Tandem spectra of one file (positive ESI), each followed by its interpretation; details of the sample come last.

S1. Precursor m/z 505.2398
64.0444 (1), 146.8675 (1), 169.0697 (1), 207.0982 (2, C10H16NaO3+), 319.1143 (2, C15H20NaO6+), 321.1309 (6, C15H22NaO6+), 337.1251 (40, C15H22NaO7+), 339.1405 (35, C15H24NaO7+), 339.1815 (2, C18H27O6+), 347.8270 (2), 505.2396 (100, C25H38NaO9+ (precursor))
What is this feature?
Best ion formula, uncertain: C25H38NaO9+. Eluted at 6.1 min.

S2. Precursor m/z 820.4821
75.0445 (7, C3H7O2+), 84.0447 (4), 126.0548 (38, C6H8NO2+), 138.0546 (9, C7H8NO2+), 168.0651 (11, C8H10NO3+), 186.0757 (12, C8H12NO4+), 204.0861 (100, C8H14NO5+), 222.0967 (9, C8H16NO6+), 350.1436 (16, C14H24NO9+), 435.3247 (4)
Annotation?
C44H70NO13+; most likely C44H69NO13 as [M+H]+. No structure assigned. Eluted at 6.2 min.

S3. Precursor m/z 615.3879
85.0288 (24, C4H5O2+), 95.0860 (19, C7H11+), 135.1166 (21, C10H15+), 149.1320 (29, C11H17+), 163.1475 (30, C12H19+), 189.1631 (20, C14H21+), 273.1843 (29, C18H25O2+), 287.1996 (22, C19H27O2+), 297.1840 (27, C20H25O2+), 299.1999 (32, C20H27O2+), 311.2006 (19, C21H27O2+), 393.2782 (27, C27H37O2+), 407.3291 (22, C29H43O+), 435.3248 (100, C30H43O2+)
Identity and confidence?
C36H55O8+; most likely C36H54O8 as [M+H]+. No structure assigned. Eluted at 6.2 min.

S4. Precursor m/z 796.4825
75.0445 (51, C3H7O2+), 85.0288 (19, C4H5O2+), 129.0547 (14, C6H9O3+), 145.0495 (11, C6H9O4+), 187.1481 (10, C14H19+), 191.1795 (10, C14H23+), 203.1788 (8, C15H23+), 217.1946 (8, C16H25+), 297.1844 (8, C20H25O2+), 299.1999 (8, C20H27O2+), 389.3175 (8), 391.3337 (8, C29H43+), 435.3245 (100, C30H43O2+), 453.3345 (42, C30H45O3+)
Which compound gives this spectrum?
Best ion formula, uncertain: C42H70NO13+. Eluted at 6.3 min.

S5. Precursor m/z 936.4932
73.0290 (3), 84.0448 (4), 97.0287 (4), 115.0390 (4, C5H7O3+), 126.0549 (32, C6H8NO2+), 138.0547 (12, C7H8NO2+), 168.0652 (12, C8H10NO3+), 186.0758 (12, C8H12NO4+), 204.0862 (100, C8H14NO5+), 211.0599 (3), 222.0968 (8, C8H16NO6+), 336.1281 (19, C13H22NO9+), 451.3203 (3), 468.1703 (6, C18H30NO13+)
What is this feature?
Best ion formula, uncertain: C48H74NO17+. Eluted at 6.4 min.

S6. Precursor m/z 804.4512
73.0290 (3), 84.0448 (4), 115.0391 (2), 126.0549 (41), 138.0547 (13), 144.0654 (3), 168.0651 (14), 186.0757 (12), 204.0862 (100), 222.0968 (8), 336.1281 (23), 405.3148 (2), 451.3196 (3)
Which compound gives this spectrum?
Low-mass fragments fit 138.0547 C7H8NO2+, 126.0549 C6H8NO2+. No confident formula. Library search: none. Eluted at 6.4 min.

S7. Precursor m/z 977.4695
333.1300 (4, C16H22NaO6+), 335.1457 (11, C16H24NaO6+), 337.1602 (3, C16H26NaO6+), 497.1991 (13), 499.2145 (2), 501.2453 (2), 503.2614 (5), 647.3004 (6, C32H48NaO12+), 809.3530 (9, C38H58NaO17+), 811.3723 (3), 813.4022 (2, C42H62NaO14+), 815.4184 (9, C42H64NaO14+), 831.4138 (2, C42H64NaO15+), 977.4689 (100, C48H74NaO19+ (precursor))
What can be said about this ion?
C48H74NaO19+; most likely C48H74O19 as [M+Na]+. No structure assigned. This scan alone may not settle the call. Eluted at 6.4 min.
Ranked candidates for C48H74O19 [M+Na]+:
CC1OC(OC2C(OC3C(OC4CCC5(C)C(CCC6(C)C5CC=C5C7CC8(C)CC(OC8=O)C7(C)CCC56C)C4(C)CO)OC(C(=O)O)C(O)C3O)OC(CO)C(O)C2O)C(O)C(O)C1O, p=12%
Dumortierinoside A, CC1OC(OC2C(OC3C(OC4CCC5(C)C(CCC6(C)C5CC=C5C7CC(C)(C)CC(O)C78CC(OC8=O)C56C)C4(C)C)OC(C(=O)O)C(O)C3O)OC(CO)C(O)C2O)C(O)C(O)C1O, p=4%
CC1OC(OC2C(OC3C(OC4CCC5(C)C(CCC6(C)C5CC=C5C7CC(C)(C(=O)O)CC(=O)C7(C)CCC56C)C4(C)C)OC(C(=O)O)C(O)C3O)OC(CO)C(O)C2O)C(O)C(O)C1O, p=4%
not listed, p=80%

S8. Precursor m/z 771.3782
83.0496 (21, C5H7O+), 85.0289 (16, C4H5O2+), 93.0702 (51, C7H9+), 107.0856 (16, C8H11+), 111.0441 (34, C6H7O2+), 119.0855 (15, C9H11+), 121.1011 (100, C9H13+), 129.0544 (15, C6H9O3+), 149.0958 (62, C10H13O+), 167.1062 (27, C10H15O2+), 259.1326 (15, C16H19O3+), 277.1432 (33, C16H21O4+), 295.1535 (61, C16H23O5+), 313.1629 (36, C16H25O6+)
Identity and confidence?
Best ion formula, uncertain: C38H59O16+. Eluted at 6.4 min.

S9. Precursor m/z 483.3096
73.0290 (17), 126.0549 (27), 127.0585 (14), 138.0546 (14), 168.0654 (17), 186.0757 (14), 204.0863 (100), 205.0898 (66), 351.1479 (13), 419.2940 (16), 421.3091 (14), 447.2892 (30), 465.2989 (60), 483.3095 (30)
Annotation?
The ion is C30H43O5+. This scan alone may not settle the call. Some main peaks are unassigned, so the spectrum may be mixed. Eluted at 6.5 min.

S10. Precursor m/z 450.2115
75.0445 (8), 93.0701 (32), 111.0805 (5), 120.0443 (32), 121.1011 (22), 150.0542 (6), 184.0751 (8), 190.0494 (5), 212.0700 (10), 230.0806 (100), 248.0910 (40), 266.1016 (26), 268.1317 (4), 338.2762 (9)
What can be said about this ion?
Tentative formulas, best first: C23H32NO8+ (96% of fragment height). Under C23H32NO8+: main product ions: 268.1317 C17H18NO2+, 266.1016 C13H16NO5+, 248.0910 C13H14NO4+, 230.0806 C13H12NO3+, 212.0700 C13H10NO2+, 190.0494 C10H8NO3+, 184.0751 C12H10NO+, 150.0542 C8H8NO2+, 121.1011 C9H13+, 120.0443 C7H6NO+, 111.0805 C7H11O+, 93.0701 C7H9+, 75.0445 C3H7O2+. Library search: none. Eluted at 6.5 min.

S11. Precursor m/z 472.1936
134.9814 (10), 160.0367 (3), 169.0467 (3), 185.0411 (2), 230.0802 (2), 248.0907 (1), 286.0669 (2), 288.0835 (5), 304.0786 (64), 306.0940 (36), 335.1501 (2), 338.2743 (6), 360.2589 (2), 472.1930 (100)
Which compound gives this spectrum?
Tentative formulas, best first: C23H31NNaO8+ (75% of fragment height). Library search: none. Eluted at 6.5 min.

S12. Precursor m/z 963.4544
319.1158 (4), 321.1306 (11, C15H22NaO6+), 335.1465 (5, C16H24NaO6+), 483.1834 (13), 485.2011 (4), 501.2426 (4, C35H33O3+), 503.2606 (8, C26H40NaO8+), 530.4663 (3), 633.2906 (8), 651.2978 (3), 795.3405 (11), 799.3704 (4), 801.4030 (7, C41H62NaO14+), 963.4525 (100, C47H72NaO19+ (precursor))
What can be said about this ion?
Best ion formula, uncertain: C47H72NaO19+. Eluted at 6.5 min.

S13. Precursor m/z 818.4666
75.0445 (6, C3H7O2+), 84.0449 (4, C4H6NO+), 126.0549 (41, C6H8NO2+), 138.0547 (13, C7H8NO2+), 144.0654 (2), 168.0653 (12, C8H10NO3+), 186.0757 (14, C8H12NO4+), 204.0862 (100, C8H14NO5+), 222.0965 (6, C8H16NO6+), 350.1438 (13, C14H24NO9+), 405.3145 (2), 451.3200 (3)
Which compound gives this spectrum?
Best ion formula, uncertain: C42H69NNaO13+. This ion alone may not settle the call. Eluted at 6.5 min.

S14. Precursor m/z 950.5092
73.0289 (3), 75.0445 (3), 84.0448 (4, C4H6NO+), 115.0388 (2), 126.0548 (33, C6H8NO2+), 138.0547 (11, C7H8NO2+), 168.0651 (10, C8H10NO3+), 186.0757 (11, C8H12NO4+), 204.0861 (100, C8H14NO5+), 222.0966 (7, C8H16NO6+), 225.0752 (2), 350.1436 (8, C14H24NO9+), 451.3193 (3), 482.1850 (4, C19H32NO13+)
Identity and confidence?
Best ion formula, uncertain: C49H76NO17+. Eluted at 6.6 min.

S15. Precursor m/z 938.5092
73.0291 (2), 84.0449 (4, C4H6NO+), 97.0286 (3), 115.0390 (4), 126.0548 (23, C6H8NO2+), 138.0548 (7, C7H8NO2+), 168.0650 (11, C8H10NO3+), 186.0766 (11, C8H12NO4+), 204.0862 (100, C8H14NO5+), 222.0977 (12, C8H16NO6+), 336.1283 (23, C13H22NO9+), 435.3266 (3), 468.1739 (10, C36H22N+), 640.8065 (2)
What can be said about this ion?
[M+H]+ of C48H75NO17; a weak lead is CC(=O)NC1C(OC2CCC3(C)C(CCC4(C)C3CC=C3C5CC(C)(C)C6CC5(C(=O)O6)C(O)CC34C)C2(C)C)OC(COC2OCC(O)C(O)C2OC2OCC(O)C(O)C2O)C(O)C1O or something close to it. Class: Prenol lipids. Eluted at 6.6 min.
Ranked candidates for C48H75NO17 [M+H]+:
CC(=O)NC1C(OC2CCC3(C)C(CCC4(C)C3CC=C3C5CC(C)(C)C6CC5(C(=O)O6)C(O)CC34C)C2(C)C)OC(COC2OCC(O)C(O)C2OC2OCC(O)C(O)C2O)C(O)C1O, p=18%
not listed, p=82%

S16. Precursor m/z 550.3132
51.0467 (3), 58.0659 (3), 59.0737 (10), 86.0968 (6, C5H12N+), 100.0898 (3), 104.1072 (76, C5H14NO+), 184.0730 (100, C5H15NO4P+), 271.8219 (3), 312.1190 (8, C11H23NO7P+), 424.2101 (13, C18H35NO8P+), 465.1042 (4), 516.3083 (8)
Identity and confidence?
Tentatively the lipid LPC 18:3;O2 (C26H48NO9P, [M+H]+). Eluted at 6.8 min.

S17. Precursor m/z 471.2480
67.0548 (3), 81.0702 (9, C6H9+), 83.0858 (3), 93.0697 (3), 95.0860 (3), 109.1014 (5, C8H13+), 123.1162 (3), 134.9816 (100, CH5NaO4P+), 337.2323 (3), 337.2729 (51, C21H37O3+), 337.3758 (3), 337.4109 (6), 359.2532 (12), 471.2470 (49, C22H41NaO7P+ (precursor))
Annotation?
[M+Na]+ of C22H41O7P; a weak lead is CCCCCC=CCC=CCCCCCCCC(=O)OCC(O)COP(=O)(O)OC or something close to it. Class: Glycerophospholipids. Eluted at 6.8 min.
Ranked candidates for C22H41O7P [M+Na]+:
CCCCCC=CCC=CCCCCCCCC(=O)OCC(O)COP(=O)(O)OC, p=43%
CCCCCC=CCC=CCCCCCCCC(=O)OC(CO)COP(=O)(O)OC (in silico), p=6%
not listed, p=51%

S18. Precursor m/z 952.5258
84.0450 (2), 126.0548 (30, C6H8NO2+), 138.0543 (9, C7H8NO2+), 168.0658 (7, C8H10NO3+), 186.0761 (10, C8H12NO4+), 204.0862 (100, C8H14NO5+), 222.0956 (10), 225.0739 (2), 350.1431 (9, C14H24NO9+), 435.3274 (3), 482.1866 (5, C19H32NO13+), 546.9118 (2)
Which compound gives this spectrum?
[M+H]+ of C49H77NO17; a weak lead is porsapogenin 7, CC(=O)NC1C(OC2CCC3(C)C(CCC4(C)C3CC=C3C5CC(C)(C)C6CC5(C(=O)O6)C(O)CC34C)C2(C)C)OC(COC2OC(C)C(O)C(O)C2OC2OCC(O)C(O)C2O)C(O)C1O or something close to it. Class: Prenol lipids. Eluted at 6.8 min.

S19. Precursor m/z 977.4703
317.1348 (3, C16H22NaO5+), 353.1563 (5, C16H26NaO7+), 481.2039 (2), 485.2502 (5, C26H38NaO7+), 487.2643 (4), 647.3030 (10), 649.3213 (4), 651.3542 (2), 653.3610 (4, C27H57O17+), 809.3543 (5), 811.3716 (4), 813.4024 (4, C42H62NaO14+), 815.4175 (20, C42H64NaO14+), 977.4689 (100, C48H74NaO19+ (precursor))
What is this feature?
Best ion formula, uncertain: C48H74NaO19+. Eluted at 6.9 min.

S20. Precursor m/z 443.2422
55.0551 (8, C4H7+), 69.0343 (9, C4H5O+), 79.0547 (24, C6H7+), 83.0495 (68, C5H7O+), 93.0701 (89, C7H9+), 95.0498 (11, C6H7O+), 107.0856 (31, C8H11+), 111.0441 (63, C6H7O2+), 119.0854 (14, C9H11+), 121.1011 (100, C9H13+), 131.0851 (16, C10H11+), 149.0956 (29, C10H13O+), 277.1436 (12, C16H21O4+), 443.2436 (9, C26H35O6+ (precursor))
What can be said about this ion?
Best ion formula, uncertain: C26H35O6+. Eluted at 6.9 min.

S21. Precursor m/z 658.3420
69.0341 (16, C4H5O+), 83.0493 (13, C5H7O+), 85.0289 (10, C4H5O2+), 93.0702 (16, C7H9+), 111.0441 (17, C6H7O2+), 111.0804 (6, C7H11O+), 121.1013 (47, C9H13+), 129.0543 (31, C6H9O3+), 149.0959 (23, C10H13O+), 149.1714 (6), 167.1063 (35, C10H15O2+), 295.1533 (100, C16H23O5+), 456.1424 (6), 457.2055 (84, C22H33O10+)
Annotation?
Best ion formula, uncertain: C32H52NO13+. Eluted at 6.9 min.

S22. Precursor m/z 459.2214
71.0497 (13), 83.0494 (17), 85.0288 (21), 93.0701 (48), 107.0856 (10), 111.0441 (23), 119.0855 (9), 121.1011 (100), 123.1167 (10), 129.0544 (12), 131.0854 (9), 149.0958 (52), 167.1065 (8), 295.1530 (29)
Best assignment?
Tentative formulas, best first: C22H35O10+ (100% of fragment height). The first would be C22H34O10 as [M+H]+. Under C22H35O10+: peaks explained: 295.1530 C16H23O5+, 167.1065 C10H15O2+, 149.0958 C10H13O+, 131.0854 C10H11+, 129.0544 C6H9O3+, 123.1167 C9H15+, 121.1011 C9H13+, 119.0855 C9H11+, 111.0441 C6H7O2+, 107.0856 C8H11+, 93.0701 C7H9+, 85.0288 C4H5O2+, 83.0494 C5H7O+, 71.0497 C4H7O+. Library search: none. Eluted at 6.9 min.

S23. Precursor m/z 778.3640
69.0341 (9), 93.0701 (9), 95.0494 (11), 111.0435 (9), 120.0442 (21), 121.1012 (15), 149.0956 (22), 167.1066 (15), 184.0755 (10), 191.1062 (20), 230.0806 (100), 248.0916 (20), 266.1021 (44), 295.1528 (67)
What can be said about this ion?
Low-mass fragments fit 121.1012 C9H13+, 95.0494 C6H7O+, 93.0701 C7H9+, 69.0341 C4H5O+. No confident formula. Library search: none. Eluted at 7.0 min.

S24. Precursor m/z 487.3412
91.8808 (4), 119.1443 (3), 224.9836 (5), 261.1486 (5, C16H21O3+), 267.7020 (4), 319.1943 (7), 337.2038 (8), 337.4196 (6), 423.3246 (10, C29H43O2+ loss of CH2O2 + H2O), 441.3345 (27, C29H45O3+ loss of CH2O2), 451.3203 (5, C30H43O3+ loss of 2 H2O), 469.3308 (100, C30H45O4+ loss of H2O), 473.1933 (8), 487.3416 (60, C30H47O5+ (precursor))
What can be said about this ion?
C30H47O5+; most likely C30H46O5 as [M+H]+. No structure assigned. Eluted at 7.1 min.

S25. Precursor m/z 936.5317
75.0446 (3), 97.0289 (3), 126.0548 (30, C6H8NO2+), 138.0547 (10, C7H8NO2+), 168.0651 (8, C8H10NO3+), 186.0757 (10, C8H12NO4+), 191.1795 (2), 204.0861 (100, C8H14NO5+), 222.0966 (12, C8H16NO6+), 337.4106 (3), 350.1444 (11, C14H24NO9+), 482.1874 (5), 745.6653 (3)
Which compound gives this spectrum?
Best ion formula, uncertain: C49H78NO16+. Eluted at 7.2 min.

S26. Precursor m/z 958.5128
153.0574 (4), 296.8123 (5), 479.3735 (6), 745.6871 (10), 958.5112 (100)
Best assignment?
Best ion formula, uncertain: C49H77NNaO16+. This ion alone may not settle the call. Eluted at 7.2 min.

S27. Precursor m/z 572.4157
81.0704 (7, C6H9+), 83.0858 (8, C6H11+), 93.0704 (14, C7H9+), 97.1013 (6, C7H13+), 111.0806 (12, C7H11O+), 135.1168 (6, C10H15+), 154.1224 (10, C9H16NO+), 280.2627 (9, C18H34NO+), 298.2742 (17, C18H36NO2+), 316.2838 (35, C18H38NO3+), 408.3465 (100, C25H46NO3+), 426.3584 (11, C25H48NO4+), 462.3393 (6), 572.4158 (8, C31H58NO8+ (precursor))
Best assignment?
Best ion formula, uncertain: C31H58NO8+. This ion alone may not settle the call. Eluted at 7.2 min.

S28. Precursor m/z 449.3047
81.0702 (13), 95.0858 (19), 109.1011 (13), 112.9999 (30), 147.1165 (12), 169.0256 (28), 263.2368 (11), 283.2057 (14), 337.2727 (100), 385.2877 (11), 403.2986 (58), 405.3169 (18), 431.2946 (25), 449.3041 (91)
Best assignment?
Mass differences fit H2O to 431.2946, CH2O2 to 403.2986, CH2O2 + H2O to 385.2877. Low-mass fragments fit 147.1165 C11H15+, 109.1011 C8H13+, 95.0858 C7H11+, 81.0702 C6H9+. No confident formula. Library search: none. Eluted at 7.3 min.

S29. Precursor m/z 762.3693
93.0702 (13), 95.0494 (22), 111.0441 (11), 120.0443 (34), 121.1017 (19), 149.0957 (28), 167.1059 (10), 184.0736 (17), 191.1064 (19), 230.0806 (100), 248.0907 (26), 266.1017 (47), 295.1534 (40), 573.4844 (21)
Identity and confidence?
Low-mass fragments fit 121.1017 C9H13+, 111.0441 C6H7O2+, 95.0494 C6H7O+, 93.0702 C7H9+. No confident formula. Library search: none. Eluted at 7.4 min.

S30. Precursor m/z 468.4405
62.0607 (8, C2H8NO+), 85.0652 (2), 102.0915 (3, C5H12NO+), 123.1167 (3, C9H15+), 311.2937 (18, C20H39O2+), 328.3201 (12, C20H42NO2+), 368.3514 (66, C23H46NO2+), 412.3777 (2), 468.4400 (100, C29H58NO3+ (precursor))
Best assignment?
Likely CCCCCCCCCCCCCCCCCC(=O)OCCN1C(C)(C)CC(O)CC1(C)C or a close isomer (C29H57NO3, [M+H]+). Class: Fatty Acyls. Eluted at 7.6 min.
Ranked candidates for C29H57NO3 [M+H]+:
CCCCCCCCCCCCCCCCCC(=O)OCCN1C(C)(C)CC(O)CC1(C)C, p=71%
not listed, p=29%

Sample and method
Species: Albizia julibrissin
Mass spectrometer: Orbitrap Fusion
Setting: botanical garden, adult live plants
Material: stem
Data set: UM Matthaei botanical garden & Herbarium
Tags: Plant peptides
